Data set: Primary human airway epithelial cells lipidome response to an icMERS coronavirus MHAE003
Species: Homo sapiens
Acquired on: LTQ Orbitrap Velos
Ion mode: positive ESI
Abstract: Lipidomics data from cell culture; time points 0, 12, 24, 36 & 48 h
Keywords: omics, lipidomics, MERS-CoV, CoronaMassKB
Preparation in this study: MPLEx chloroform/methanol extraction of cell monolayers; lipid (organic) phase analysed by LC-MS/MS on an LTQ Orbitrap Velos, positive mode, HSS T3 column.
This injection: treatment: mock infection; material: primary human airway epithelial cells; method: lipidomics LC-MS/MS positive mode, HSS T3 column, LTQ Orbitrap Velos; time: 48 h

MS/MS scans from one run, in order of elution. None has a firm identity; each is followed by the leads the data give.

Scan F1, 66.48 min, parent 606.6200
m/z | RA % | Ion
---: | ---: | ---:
95.086 | 8 | C7H11+
97.101 | 6 | C7H13+
109.101 | 9 | C8H13+
111.117 | 3 | 
123.117 | 5 | C9H15+
266.284 | 4 | 
282.279 | 5 | C18H36NO+
284.295 | 100 | C18H38NO+
312.326 | 4 | C20H42NO+
324.362 | 12 | C22H46N+
325.366 | 3 | 
340.357 | 32 | C22H46NO+
575.623 | 22 | 
576.627 | 19 | 
588.606 | 14 | C40H78NO+ (H2O lost)
589.610 | 4 | 
Annotation: Likely formula C40H79NO2 ([M+H]+, ion C40H80NO2+). Confidence 0.70.
Chance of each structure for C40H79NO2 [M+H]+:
- N-octadecanoyldocosanamide, CCCCCCCCCCCCCCCCCCCCCC(=O)NC(=O)CCCCCCCCCCCCCCCCC, p=0.14
- N-[(E,2S,3R)-3-hydroxyoctadec-4-en-2-yl]docosanamide, CCCCCCCCCCCCCC=CC(O)C(C)NC(=O)CCCCCCCCCCCCCCCCCCCCC, p=0.06
- CCCCCCCCCCCCCC=CCC(CO)NC(=O)CCCCCCCCCCCCCCCCCCCCC (in silico), p=0.03
- something else, p=0.77

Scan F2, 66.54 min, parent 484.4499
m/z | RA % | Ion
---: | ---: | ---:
338.378 | 1 | C23H48N+
356.388 | 1 | C23H50NO+
396.420 | 1 | C26H54NO+ (C7H4 lost)
484.450 | 100 | precursor
Annotation: Tentative composition C33H58NO+. Confidence 0.68.

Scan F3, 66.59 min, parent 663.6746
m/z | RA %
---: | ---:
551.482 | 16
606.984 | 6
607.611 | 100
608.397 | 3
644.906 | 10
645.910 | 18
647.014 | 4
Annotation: Precursor loses C4H8 to 607.611. Tentative formulas, best first: C43H87N2O2+ 0.27. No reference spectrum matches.

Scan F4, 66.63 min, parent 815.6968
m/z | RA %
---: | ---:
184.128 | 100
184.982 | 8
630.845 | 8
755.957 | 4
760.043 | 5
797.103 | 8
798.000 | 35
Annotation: Tentative composition C47H96N2O6P+. Some main peaks are unassigned, so the spectrum may be mixed.

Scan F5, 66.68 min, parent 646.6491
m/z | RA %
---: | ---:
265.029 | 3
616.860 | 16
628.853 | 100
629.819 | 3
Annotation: Tentative composition C43H84NO2+. This scan alone may not settle the call. Some main peaks are unassigned, so the spectrum may be mixed.

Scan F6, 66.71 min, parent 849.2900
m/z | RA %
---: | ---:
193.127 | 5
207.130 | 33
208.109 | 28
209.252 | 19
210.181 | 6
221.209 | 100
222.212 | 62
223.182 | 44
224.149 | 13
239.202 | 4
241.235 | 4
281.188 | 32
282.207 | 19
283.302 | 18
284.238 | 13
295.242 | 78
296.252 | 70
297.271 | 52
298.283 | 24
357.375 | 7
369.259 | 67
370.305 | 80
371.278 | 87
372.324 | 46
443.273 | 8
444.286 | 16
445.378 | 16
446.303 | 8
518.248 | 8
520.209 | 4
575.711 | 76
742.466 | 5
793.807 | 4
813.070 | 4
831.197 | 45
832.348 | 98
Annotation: Reads as siloxane background ion. This scan alone may not settle the call. Confidence 0.93.

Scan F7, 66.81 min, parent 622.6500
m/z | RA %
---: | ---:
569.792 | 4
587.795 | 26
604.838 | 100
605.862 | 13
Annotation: Ion formula C41H84NO2+; adduct and structure open. This scan alone may not settle the call. Some main peaks are unassigned, so the spectrum may be mixed.

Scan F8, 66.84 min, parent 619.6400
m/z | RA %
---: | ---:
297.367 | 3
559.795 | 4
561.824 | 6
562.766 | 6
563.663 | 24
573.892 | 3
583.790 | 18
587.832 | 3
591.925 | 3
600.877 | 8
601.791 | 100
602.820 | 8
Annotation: Tentative composition C42H83O2+. This scan alone may not settle the call.
